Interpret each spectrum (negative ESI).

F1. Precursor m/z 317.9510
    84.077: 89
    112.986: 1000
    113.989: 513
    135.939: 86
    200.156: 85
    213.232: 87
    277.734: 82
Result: Reads as inorganic or metal-containing ion. A better scan would help confirm this. RT = 14.3 min CE 30.

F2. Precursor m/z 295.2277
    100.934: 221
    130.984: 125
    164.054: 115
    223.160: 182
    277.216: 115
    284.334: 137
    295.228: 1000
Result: Best ion formula, uncertain: C18H31O3-. RT = 14.2 min CE 30.

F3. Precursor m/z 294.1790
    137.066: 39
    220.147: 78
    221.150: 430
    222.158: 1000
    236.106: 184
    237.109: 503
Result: The ion is C17H25O4-. The selected precursor is its M+1 isotope peak. RT = 14.2 min CE 30.

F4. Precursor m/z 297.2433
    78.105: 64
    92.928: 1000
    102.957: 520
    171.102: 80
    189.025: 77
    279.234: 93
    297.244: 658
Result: Reads as inorganic or metal-containing ion. The spectrum may be mixed. RT = 14.2 min CE 30.

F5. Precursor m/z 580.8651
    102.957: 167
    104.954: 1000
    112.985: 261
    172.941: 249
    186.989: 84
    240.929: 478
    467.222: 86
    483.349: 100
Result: Reads as inorganic or metal-containing ion. RT = 14.2 min CE 30.

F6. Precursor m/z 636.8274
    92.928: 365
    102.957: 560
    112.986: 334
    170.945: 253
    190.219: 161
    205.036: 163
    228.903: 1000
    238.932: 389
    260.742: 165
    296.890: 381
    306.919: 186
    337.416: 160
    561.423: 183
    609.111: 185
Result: Reads as inorganic or metal-containing ion. RT = 14.2 min CE 30.

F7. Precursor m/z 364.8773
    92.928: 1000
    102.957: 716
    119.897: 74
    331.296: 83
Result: Reads as inorganic or metal-containing ion. RT = 14.2 min CE 30.

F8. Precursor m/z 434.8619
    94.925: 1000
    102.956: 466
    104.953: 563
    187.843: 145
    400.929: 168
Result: Reads as inorganic or metal-containing ion. RT = 14.2 min CE 30.

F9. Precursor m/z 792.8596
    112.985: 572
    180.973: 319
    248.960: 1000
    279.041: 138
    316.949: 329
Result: Probably not a sample metabolite as such: salt cluster ion, C12H8O20F6Na9-. RT = 14.2 min CE 30.

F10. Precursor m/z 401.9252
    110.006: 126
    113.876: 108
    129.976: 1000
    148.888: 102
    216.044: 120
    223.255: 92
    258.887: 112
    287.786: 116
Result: Reads as inorganic or metal-containing ion. RT = 14.2 min CE 30.

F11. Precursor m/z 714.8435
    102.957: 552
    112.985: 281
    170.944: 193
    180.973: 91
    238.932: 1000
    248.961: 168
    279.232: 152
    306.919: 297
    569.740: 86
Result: Probably not a sample metabolite as such: salt cluster ion, C10H10O20ClNa10-. RT = 14.2 min CE 30.

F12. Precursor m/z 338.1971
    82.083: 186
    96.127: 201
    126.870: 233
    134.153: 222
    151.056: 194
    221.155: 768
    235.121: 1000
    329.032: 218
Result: Best ion formula, uncertain: C18H28NO5-. RT = 14.2 min CE 30.
Assigned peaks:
  235.121 C13H17NO3-•
  221.155 C14H21O2-
  151.056 C12H7-

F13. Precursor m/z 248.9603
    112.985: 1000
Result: Reads as inorganic or metal-containing ion. RT = 14.2 min CE 30.

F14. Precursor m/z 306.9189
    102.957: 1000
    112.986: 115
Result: Probably not a sample metabolite as such: salt cluster ion, C4H4O8ClNa4-. RT = 14.2 min CE 30.

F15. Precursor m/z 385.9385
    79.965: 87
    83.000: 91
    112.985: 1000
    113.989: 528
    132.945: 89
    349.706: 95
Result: Reads as inorganic or metal-containing ion. RT = 14.2 min CE 30.

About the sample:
Organism: Helicoverpa armigera
Instrument: Thermo Fusion Tribrid Orbitrap
Sample: time: mid response (12-24 h); treatment: artificial diet (control); medium: artificial diet; method: negative mode; material: whole larvae; sample source: Mid
Study: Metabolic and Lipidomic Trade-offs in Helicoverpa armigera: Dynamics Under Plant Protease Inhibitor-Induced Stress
